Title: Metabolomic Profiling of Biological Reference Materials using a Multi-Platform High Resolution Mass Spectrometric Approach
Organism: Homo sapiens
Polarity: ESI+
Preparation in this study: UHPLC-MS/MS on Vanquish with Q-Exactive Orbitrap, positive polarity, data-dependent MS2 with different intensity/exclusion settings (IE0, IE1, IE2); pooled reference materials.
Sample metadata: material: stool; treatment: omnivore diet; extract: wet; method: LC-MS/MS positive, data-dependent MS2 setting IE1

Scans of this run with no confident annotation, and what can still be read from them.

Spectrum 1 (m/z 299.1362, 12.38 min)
55.0544 = 49 [C4H7+]
57.9441 = 42
81.0700 = 63 [C6H9+]
93.0699 = 52 [C7H9+]
95.0858 = 68 [C7H11+]
107.0856 = 68 [C8H11+]
131.0859 = 67 [C10H11+]
133.0646 = 62 [C9H9O+]
137.0592 = 65 [C8H9O2+]
145.1006 = 59
161.0971 = 47
187.1484 = 53
211.1489 = 63
253.1952 = 62
281.1263 = 668 [C10H22N2O5P+ (H2O lost)]
281.2262 = 159
299.1363 = 1000 [C10H24N2O6P+ (precursor)]
Interpretation: Tentative composition C10H24N2O6P+. This ion alone may not settle the call.

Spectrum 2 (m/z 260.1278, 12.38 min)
122.0602 = 39 [C7H8NO+]
164.0703 = 34 [C9H10NO2+ (C6H8O lost)]
190.0860 = 19 [C11H12NO2+ (C4H6O lost)]
190.1051 = 7
204.1042 = 12
204.1388 = 15 [C13H18NO+ (C2O2 lost)]
214.1223 = 6 [C14H16NO+ (CH2O2 lost)]
215.1259 = 12
217.1423 = 13
219.1011 = 15 [C13H15O3+ (C2H3N lost)]
231.1487 = 8
232.1325 = 57 [C14H18NO2+ (CO lost)]
232.1525 = 135
243.1210 = 10
260.1278 = 1000 [C15H18NO3+ (precursor)]
Interpretation: The ion is C15H18NO3+. This ion alone may not settle the call.

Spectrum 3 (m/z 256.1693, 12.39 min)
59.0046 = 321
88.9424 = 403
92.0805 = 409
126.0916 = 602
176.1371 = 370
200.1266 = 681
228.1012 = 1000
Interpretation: Tentative composition C17H22NO+.

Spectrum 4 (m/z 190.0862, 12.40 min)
55.0182 = 102 [C3H3O+]
130.0652 = 1000 [C9H8N+ (C2H4O2 lost)]
144.0808 = 12
149.0236 = 23
172.0757 = 428 [C11H10NO+ (H2O lost)]
190.0862 = 511 [C11H12NO2+ (precursor)]
Interpretation: [M+H]+ of C11H11NO2; a weak lead is Indole-3-propionic acid, O=C(O)CCc1c[nH]c2ccccc12 or something close to it.
Chance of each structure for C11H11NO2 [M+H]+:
- Indole-3-propionic acid, O=C(O)CCc1c[nH]c2ccccc12 0.48
- not listed 0.52

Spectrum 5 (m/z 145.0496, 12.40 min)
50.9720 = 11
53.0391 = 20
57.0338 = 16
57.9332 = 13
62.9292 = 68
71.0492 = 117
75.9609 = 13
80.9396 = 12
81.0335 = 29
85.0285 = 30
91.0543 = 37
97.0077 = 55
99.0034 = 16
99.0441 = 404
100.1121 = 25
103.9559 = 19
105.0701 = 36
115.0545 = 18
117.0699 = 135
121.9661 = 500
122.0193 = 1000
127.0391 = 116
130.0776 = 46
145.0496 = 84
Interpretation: The ion is C6H9O4+. Much of the strong signal is not assigned to this ion.

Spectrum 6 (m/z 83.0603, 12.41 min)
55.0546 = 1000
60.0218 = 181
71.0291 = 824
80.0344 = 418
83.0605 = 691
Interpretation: Tentative composition C4H7N2+. A better scan would help confirm this.

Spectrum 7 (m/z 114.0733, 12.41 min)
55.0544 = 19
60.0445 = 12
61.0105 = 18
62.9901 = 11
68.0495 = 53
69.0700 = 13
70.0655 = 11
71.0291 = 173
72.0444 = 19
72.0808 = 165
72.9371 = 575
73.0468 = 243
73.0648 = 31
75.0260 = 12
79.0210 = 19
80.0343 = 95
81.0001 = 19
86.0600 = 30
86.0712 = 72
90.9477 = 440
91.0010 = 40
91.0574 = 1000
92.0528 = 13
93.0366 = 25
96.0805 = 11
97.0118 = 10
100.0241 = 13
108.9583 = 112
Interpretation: Formula: undetermined. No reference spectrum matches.

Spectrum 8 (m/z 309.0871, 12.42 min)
50.0669 = 14
62.0108 = 15
67.0538 = 15
69.0702 = 19
85.1012 = 16
92.0803 = 23
95.0857 = 22
99.0800 = 19
121.1014 = 24
126.0912 = 49
137.0599 = 23
166.0869 = 24
189.1119 = 21
263.0811 = 368 [C16H11N2O2+ (CH2O2 lost)]
273.1855 = 39
281.0919 = 438 [C16H13N2O3+ (CO lost)]
291.1675 = 61
291.1962 = 92
309.0868 = 1000 [C17H13N2O4+ (precursor)]
Interpretation: [M+H]+ of C17H12N2O4; best candidate, uncertain: Flazin, O=C(O)c1cc2c([nH]c3ccccc32)c(-c2ccc(CO)o2)n1.
Chance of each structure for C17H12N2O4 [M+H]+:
- Flazin, O=C(O)c1cc2c([nH]c3ccccc32)c(-c2ccc(CO)o2)n1 0.58
- O=C(O)c1ccc2c(=O)n3c(c(O)c2n1)-c1ccccc1CC3 0.05
- not listed 0.37
